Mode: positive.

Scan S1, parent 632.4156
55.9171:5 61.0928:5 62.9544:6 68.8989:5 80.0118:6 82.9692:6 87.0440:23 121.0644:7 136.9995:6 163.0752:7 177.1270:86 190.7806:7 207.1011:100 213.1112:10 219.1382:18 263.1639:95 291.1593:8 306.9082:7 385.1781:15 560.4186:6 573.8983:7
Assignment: Likely formula C36H54O8 ([M+NH4]+, ion C36H58NO8+). Retention 645 s.
Peak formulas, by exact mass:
  291.1593 = C17H23O4+
  263.1639 = C16H23O3+
  219.1382 = C14H19O2+
  213.1112 = C11H17O4+
  207.1011 = C12H15O3+
  177.1270 = C12H17O+
  163.0752 = C10H11O2+
  121.0644 = C8H9O+
  87.0440 = C4H7O2+
Structure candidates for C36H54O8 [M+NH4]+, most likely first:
  0.16 Cc1cc(CCC(=O)OCCOCCCCOCCOC(=O)CCc2cc(C)c(O)c(C(C)(C)C)c2)cc(C(C)(C)C)c1O (in silico)
  0.84 other

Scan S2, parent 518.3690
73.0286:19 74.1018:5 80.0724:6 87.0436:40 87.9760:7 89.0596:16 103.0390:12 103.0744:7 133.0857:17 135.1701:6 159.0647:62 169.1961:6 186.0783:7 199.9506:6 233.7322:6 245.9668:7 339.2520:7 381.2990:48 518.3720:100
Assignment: Candidate ion formulas, none certain: C27H52NO8+ (66% of fragment height). Retention 652 s.

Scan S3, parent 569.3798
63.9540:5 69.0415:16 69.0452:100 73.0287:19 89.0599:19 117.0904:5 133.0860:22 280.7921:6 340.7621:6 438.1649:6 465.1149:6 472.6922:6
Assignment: Best ion formula, uncertain: C30H58NaO6S+. Another ion of the same compound would help confirm this. Retention 652 s.

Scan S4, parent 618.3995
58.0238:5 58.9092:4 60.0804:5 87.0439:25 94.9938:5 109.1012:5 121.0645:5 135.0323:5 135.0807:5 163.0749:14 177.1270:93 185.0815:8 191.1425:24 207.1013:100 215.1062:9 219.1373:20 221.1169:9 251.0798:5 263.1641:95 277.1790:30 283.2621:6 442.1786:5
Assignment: Likely formula C35H52O8 ([M+NH4]+, ion C35H56NO8+). Likely class: Benzene and substituted derivatives. Retention 655 s.
Peak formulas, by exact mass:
  283.2621 = C18H35O2+
  277.1790 = C17H25O3+
  263.1641 = C16H23O3+
  221.1169 = C13H17O3+
  219.1373 = C14H19O2+
  215.1062 = C14H15O2+
  207.1013 = C12H15O3+
  191.1425 = C13H19O+
  185.0815 = C9H13O4+
  177.1270 = C12H17O+
  163.0749 = C10H11O2+
  135.0807 = C9H11O+
  121.0645 = C8H9O+
  109.1012 = C8H13+
  87.0439 = C4H7O2+
Structure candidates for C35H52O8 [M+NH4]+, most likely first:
  0.06 COc1c(C)cc(CCC(=O)OCCOCCOCCOC(=O)CCc2cc(C)c(O)c(C(C)(C)C)c2)cc1C(C)(C)C
  0.05 CCC(C)(C)c1cc(CCC(=O)OCCOCCOCCOC(=O)CCc2cc(C)c(O)c(C(C)(C)C)c2)cc(C)c1O (in silico)
  0.03 Cc1cc(CCC(=O)OCCOCCOCCOC(=O)CCc2cc(C(C)(C)C)c(O)c(C)c2C)cc(C(C)(C)C)c1O (in silico)
  0.86 other

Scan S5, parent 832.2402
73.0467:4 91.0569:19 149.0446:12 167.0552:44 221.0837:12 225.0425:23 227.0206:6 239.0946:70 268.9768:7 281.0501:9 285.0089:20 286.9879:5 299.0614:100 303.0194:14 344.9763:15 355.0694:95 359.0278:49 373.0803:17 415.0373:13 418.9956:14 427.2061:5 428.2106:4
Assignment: Likely siloxane background ion. Retention 657 s.

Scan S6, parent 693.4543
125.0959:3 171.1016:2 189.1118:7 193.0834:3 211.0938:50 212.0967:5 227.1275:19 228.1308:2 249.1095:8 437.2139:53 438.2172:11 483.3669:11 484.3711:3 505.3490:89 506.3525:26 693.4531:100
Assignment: Best ion formula, uncertain: C37H66NaO10+. Retention 664 s.
Peak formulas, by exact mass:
  693.4531 = C37H66NaO10+ precursor
  437.2139 = C21H34NaO8+
  249.1095 = C12H18NaO4+
  227.1275 = C12H19O4+
  211.0938 = C9H16NaO4+
  189.1118 = C9H17O4+

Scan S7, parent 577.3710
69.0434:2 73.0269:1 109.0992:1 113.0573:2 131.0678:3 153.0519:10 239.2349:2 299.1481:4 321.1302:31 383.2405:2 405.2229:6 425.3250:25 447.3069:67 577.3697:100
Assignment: Best ion formula, uncertain: C31H54NaO8+. Retention 664 s.
Peak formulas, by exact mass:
  577.3697 = C31H54NaO8+ precursor
  405.2229 = C21H34NaO6+ (C10H20O2 lost)
  321.1302 = C15H22NaO6+
  299.1481 = C15H23O6+
  153.0519 = C6H10NaO3+

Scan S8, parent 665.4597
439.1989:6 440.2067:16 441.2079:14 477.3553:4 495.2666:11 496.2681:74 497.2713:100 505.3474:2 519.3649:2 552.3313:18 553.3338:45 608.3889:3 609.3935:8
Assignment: Best ion formula, uncertain: C42H64O4P+. The selected precursor is its M+2 isotope peak. Retention 671 s.

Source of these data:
Instrument: LTQ Orbitrap Elite
Run type: blank
Dataset: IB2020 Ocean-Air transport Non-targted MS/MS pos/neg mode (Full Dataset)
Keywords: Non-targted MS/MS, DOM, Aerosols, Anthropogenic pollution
